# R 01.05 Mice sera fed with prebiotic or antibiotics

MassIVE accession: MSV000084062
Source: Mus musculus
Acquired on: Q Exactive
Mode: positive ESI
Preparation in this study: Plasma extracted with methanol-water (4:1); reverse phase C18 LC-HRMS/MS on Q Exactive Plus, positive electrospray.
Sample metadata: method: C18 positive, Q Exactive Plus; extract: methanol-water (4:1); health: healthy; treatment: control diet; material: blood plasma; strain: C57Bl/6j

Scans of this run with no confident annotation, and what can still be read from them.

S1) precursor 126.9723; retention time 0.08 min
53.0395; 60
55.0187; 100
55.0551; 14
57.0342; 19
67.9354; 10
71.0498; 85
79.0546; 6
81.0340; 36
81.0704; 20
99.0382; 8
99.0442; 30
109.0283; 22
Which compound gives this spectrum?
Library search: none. No formula scored well.

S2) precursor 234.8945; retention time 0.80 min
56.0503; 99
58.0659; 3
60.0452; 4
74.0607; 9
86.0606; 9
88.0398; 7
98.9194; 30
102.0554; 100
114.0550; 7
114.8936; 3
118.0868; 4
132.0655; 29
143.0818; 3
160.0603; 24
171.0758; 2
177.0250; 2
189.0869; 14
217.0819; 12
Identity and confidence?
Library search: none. No formula scored well.

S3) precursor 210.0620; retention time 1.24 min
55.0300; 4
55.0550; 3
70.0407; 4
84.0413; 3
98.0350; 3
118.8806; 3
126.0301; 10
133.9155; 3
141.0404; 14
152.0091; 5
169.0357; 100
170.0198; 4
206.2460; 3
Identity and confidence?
Ion formula probably C7H8N5O3+. Confidence 0.76.
Peaks:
169.0357: C5H5N4O3+ loss of C2H3N
141.0404: C4H5N4O2+ loss of C3H3NO
126.0301: C4H4N3O2+ loss of C3H4N2O

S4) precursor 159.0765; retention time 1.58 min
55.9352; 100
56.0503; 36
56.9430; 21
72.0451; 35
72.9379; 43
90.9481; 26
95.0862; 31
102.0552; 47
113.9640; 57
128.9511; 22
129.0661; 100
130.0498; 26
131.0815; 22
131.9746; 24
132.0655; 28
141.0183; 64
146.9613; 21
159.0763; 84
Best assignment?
Ion formula probably C6H11N2O3+.

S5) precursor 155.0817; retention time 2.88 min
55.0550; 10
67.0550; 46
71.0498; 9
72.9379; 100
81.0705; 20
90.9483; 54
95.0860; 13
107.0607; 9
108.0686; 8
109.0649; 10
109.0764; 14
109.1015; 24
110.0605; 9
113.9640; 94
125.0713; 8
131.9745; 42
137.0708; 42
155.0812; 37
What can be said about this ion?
Ion formula probably C7H11N2O2+. The call may need more than this one scan. Much of the strong signal is not assigned to this ion.

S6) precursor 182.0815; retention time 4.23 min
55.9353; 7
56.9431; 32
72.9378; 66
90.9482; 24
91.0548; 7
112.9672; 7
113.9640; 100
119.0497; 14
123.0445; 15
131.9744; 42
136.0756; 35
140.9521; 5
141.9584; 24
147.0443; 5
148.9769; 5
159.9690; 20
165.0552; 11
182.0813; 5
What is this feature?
Ion formula C9H12NO3+; adduct and structure open. Much of the strong signal is not assigned to this ion.

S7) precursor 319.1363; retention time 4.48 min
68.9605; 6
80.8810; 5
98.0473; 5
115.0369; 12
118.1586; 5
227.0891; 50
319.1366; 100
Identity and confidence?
Ion formula probably C12H24NaO8+. Confidence 0.72.
Peaks:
319.1366: C12H24NaO8+ (precursor)
227.0891: C9H16NaO5+ loss of C3H8O3
115.0369: C3H8NaO3+

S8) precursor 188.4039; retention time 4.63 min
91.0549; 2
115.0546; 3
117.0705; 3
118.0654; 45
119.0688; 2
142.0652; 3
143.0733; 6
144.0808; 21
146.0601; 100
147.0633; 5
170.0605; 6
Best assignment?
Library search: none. No formula scored well.

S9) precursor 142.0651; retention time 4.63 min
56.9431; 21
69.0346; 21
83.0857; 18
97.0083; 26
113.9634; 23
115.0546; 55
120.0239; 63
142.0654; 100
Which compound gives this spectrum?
Ion formula C10H8N+; adduct and structure open. A better scan would help confirm this.

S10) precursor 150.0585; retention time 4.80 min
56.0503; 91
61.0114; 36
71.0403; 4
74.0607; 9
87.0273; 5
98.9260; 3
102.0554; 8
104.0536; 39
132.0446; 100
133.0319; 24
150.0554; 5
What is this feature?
Ion formula C5H12NO2S+; adduct and structure open. Likely class: Carboxylic acids and derivatives. Possibly formed in the source. Confidence 1.00.
Peaks:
133.0319: C5H9O2S+ loss of NH3
104.0536: C4H10NS+ loss of CH2O2
102.0554: C4H8NO2+ loss of CH4S
87.0273: C4H7S+ loss of CH5NO2
74.0607: C3H8NO+ loss of C2H4OS
61.0114: C2H5S+ loss of C3H7NO2
56.0503: C3H6N+ loss of C2H6O2S

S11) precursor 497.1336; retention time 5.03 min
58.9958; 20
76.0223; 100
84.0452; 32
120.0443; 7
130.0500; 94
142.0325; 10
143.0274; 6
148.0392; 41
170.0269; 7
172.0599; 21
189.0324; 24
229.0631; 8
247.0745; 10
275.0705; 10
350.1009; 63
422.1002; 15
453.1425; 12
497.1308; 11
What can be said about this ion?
Ion C20H25N4O9S+, likely [M+H]+ of C20H24N4O9S; structure open. Confidence 0.78.
Peaks:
497.1308: C20H25N4O9S+ (precursor)
172.0599: C5H8N4O3+•
170.0269: C7H8NO2S+
148.0392: C8H6NO2+
143.0274: C5H7N2OS+
142.0325: C6H8NOS+
130.0500: C5H8NO3+
120.0443: C7H6NO+
84.0452: C4H6NO+
76.0223: C2H6NS+
58.9958: C2H3S+

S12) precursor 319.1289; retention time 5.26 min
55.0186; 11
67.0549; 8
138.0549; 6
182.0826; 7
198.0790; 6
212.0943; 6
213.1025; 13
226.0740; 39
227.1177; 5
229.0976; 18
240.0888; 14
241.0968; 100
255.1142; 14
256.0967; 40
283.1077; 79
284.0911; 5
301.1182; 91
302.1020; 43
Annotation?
Ion C16H19N2O5+, likely [M+H]+ of C16H18N2O5; structure open.

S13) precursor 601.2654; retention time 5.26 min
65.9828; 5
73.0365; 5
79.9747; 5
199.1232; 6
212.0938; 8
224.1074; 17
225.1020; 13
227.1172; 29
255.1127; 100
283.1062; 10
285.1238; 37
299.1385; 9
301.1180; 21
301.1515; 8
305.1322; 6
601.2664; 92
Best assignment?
Ion formula C33H37N4O7+; adduct and structure open.

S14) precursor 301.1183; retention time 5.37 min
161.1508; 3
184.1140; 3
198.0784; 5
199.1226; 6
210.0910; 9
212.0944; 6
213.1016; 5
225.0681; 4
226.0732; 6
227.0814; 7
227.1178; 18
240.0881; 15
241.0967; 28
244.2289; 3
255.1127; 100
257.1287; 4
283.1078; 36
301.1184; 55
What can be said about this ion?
Ion formula C16H17N2O4+; adduct and structure open. Another ion of the same compound would help confirm this.

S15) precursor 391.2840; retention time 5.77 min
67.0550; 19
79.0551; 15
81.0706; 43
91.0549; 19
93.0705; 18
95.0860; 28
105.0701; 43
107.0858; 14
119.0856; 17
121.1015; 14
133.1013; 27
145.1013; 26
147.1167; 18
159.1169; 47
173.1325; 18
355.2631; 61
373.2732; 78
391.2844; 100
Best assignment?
Ion C24H39O4+, likely [M+H]+ of C24H38O4; structure open. Likely class: Steroids and steroid derivatives. Confidence 0.79.
Peaks:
391.2844: C24H39O4+ (precursor)
173.1325: C13H17+
159.1169: C12H15+
147.1167: C11H15+
145.1013: C11H13+
133.1013: C10H13+
121.1015: C9H13+
119.0856: C9H11+
107.0858: C8H11+
105.0701: C8H9+
95.0860: C7H11+
93.0705: C7H9+
91.0549: C7H7+
81.0706: C6H9+
79.0551: C6H7+
67.0550: C5H7+
Candidates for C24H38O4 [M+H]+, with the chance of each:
9% CC(CCC(=O)O)C1CCC2C3CC(=O)C4CC(O)CCC4(C)C3CCC12C
5% 3beta,7beta-Dihydroxychol-5-en-24-oic Acid, CC(CCC(=O)O)C1CCC2C3C(O)C=C4CC(O)CCC4(C)C3CCC12C
86% not listed
